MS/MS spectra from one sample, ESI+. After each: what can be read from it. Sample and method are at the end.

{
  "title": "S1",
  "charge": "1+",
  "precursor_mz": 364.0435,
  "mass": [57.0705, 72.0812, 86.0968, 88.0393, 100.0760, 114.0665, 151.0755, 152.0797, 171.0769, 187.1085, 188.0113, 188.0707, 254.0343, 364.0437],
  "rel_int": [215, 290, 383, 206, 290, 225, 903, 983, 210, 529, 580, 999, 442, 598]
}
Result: Neutral losses: C6H8O6 to 188.0113. Fragments with one fitting formula: 100.0760 C5H10NO+, 88.0393 C3H6NO2+, 86.0968 C5H12N+, 72.0812 C4H10N+, 57.0705 C4H9+. Commonly read as 86.0968 (leucine or isoleucine immonium), though other structures fit. No confident formula. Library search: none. Retention 61 s.

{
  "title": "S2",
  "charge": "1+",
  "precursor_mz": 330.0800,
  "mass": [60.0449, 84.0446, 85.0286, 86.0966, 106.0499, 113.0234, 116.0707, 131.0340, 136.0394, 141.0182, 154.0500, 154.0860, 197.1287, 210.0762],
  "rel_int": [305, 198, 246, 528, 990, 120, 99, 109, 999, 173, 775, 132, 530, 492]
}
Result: Ion formula probably C13H16NO9+. Retention 62 s.
Peak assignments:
- 60.0449 = C2H6NO+
- 84.0446 = C4H6NO+
- 85.0286 = C4H5O2+
- 86.0966 = C5H12N+
- 106.0499 = C3H8NO3+
- 113.0234 = C5H5O3+
- 116.0707 = C5H10NO2+
- 131.0340 = C5H7O4+
- 136.0394 = C7H6NO2+
- 141.0182 = C6H5O4+
- 154.0500 = C7H8NO3+
- 154.0860 = C8H12NO2+
- 210.0762 = C10H12NO4+

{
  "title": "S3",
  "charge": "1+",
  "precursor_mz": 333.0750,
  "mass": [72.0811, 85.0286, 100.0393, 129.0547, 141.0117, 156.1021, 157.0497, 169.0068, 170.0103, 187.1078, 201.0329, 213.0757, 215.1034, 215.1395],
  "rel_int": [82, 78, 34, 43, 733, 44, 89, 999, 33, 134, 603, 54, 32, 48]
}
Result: Likely COC(=O)Cc1cn(C2OC(CO)C(O)C2O)c(=S)[nH]c1=O (C12H16N2O7S, [M+H]+). Retention 64 s.
Peak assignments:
- 72.0811 = C4H10N+
- 85.0286 = C4H5O2+
- 129.0547 = C6H9O3+
- 141.0117 = C5H5N2OS+
- 156.1021 = C8H14NO2+
- 157.0497 = C7H9O4+
- 169.0068 = C6H5N2O2S+
- 187.1078 = C8H15N2O3+
- 201.0329 = C7H9N2O3S+ from *n1cc(CC(=O)OC)c(=O)[nH]c1=S
- 213.0757 = C10H13O5+
Ranked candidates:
- COC(=O)Cc1cn(C2OC(CO)C(O)C2O)c(=S)[nH]c1=O as [M+H]+ 74%
- COC(=O)CSc1[nH]c(=O)cc[n+]1C1OC(CO)C(O)C1O as [M+H]+ 4%
- none of these 22%

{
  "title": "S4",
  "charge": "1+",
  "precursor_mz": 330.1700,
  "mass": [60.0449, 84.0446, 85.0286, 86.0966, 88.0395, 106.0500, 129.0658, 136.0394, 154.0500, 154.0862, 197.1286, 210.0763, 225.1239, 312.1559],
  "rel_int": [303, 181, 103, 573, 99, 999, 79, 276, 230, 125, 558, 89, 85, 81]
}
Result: Ion formula probably C19H24NO4+. This ion alone may not settle the call. Retention 65 s.
Peak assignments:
- 60.0449 = C2H6NO+
- 84.0446 = C4H6NO+
- 85.0286 = C4H5O2+
- 86.0966 = C5H12N+
- 88.0395 = C3H6NO2+
- 106.0500 = C3H8NO3+
- 136.0394 = C7H6NO2+
- 154.0500 = C7H8NO3+
- 154.0862 = C8H12NO2+
- 210.0763 = C10H12NO4+

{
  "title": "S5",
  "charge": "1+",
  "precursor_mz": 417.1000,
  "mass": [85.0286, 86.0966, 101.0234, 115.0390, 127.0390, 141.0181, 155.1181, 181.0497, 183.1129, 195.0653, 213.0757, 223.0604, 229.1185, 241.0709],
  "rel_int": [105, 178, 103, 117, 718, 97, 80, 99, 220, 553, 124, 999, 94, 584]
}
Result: Fragments with one fitting formula: 155.1181 C8H15N2O+, 115.0390 C5H7O3+, 101.0234 C4H5O3+, 86.0966 C5H12N+, 85.0286 C4H5O2+. Commonly read as 86.0966 (leucine or isoleucine immonium), though other structures fit. No confident formula. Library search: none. Retention 66 s.

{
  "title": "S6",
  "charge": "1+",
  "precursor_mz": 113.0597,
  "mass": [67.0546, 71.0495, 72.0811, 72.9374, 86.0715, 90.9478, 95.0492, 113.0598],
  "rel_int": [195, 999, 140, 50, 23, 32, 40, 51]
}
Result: Likely formula C6H8O2 ([M+H]+, ion C6H9O2+). Retention 66 s.
Peak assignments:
- 67.0546 = C5H7+
- 71.0495 = C4H7O+
- 113.0598 = C6H9O2+ (precursor)

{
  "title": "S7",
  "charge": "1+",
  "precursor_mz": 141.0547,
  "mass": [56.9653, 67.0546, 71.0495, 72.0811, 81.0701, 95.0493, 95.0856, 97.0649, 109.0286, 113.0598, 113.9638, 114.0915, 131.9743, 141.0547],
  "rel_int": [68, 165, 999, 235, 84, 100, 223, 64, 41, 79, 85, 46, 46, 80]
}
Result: Likely formula C7H8O3 ([M+H]+, ion C7H9O3+). Retention 67 s.
Peak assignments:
- 67.0546 = C5H7+
- 71.0495 = C4H7O+
- 95.0493 = C6H7O+
- 97.0649 = C6H9O+
- 109.0286 = C6H5O2+
- 113.0598 = C6H9O2+
- 141.0547 = C7H9O3+ (precursor)

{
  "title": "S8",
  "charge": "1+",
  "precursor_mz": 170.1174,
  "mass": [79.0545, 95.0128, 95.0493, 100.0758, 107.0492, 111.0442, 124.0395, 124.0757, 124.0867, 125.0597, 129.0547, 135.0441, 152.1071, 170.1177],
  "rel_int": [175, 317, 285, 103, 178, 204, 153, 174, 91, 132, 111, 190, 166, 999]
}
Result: The ion is C9H16NO2+. Retention 67 s.
Peak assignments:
- 79.0545 = C6H7+
- 95.0493 = C6H7O+
- 100.0758 = C5H10NO+
- 107.0492 = C7H7O+
- 111.0442 = C6H7O2+
- 124.0757 = C7H10NO+
- 125.0597 = C7H9O2+
- 152.1071 = C9H14NO+
- 170.1177 = C9H16NO2+ (precursor)

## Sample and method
Organism: Homo sapiens
Mass spectrometer: Q Exactive
Clinical group: healthy
Material: urine
Extract: methanol
Method: C18 positive ESI, Q Exactive
Study: Amerindians UrbanizationGradient
Keywords: feces, urine, skin, urban
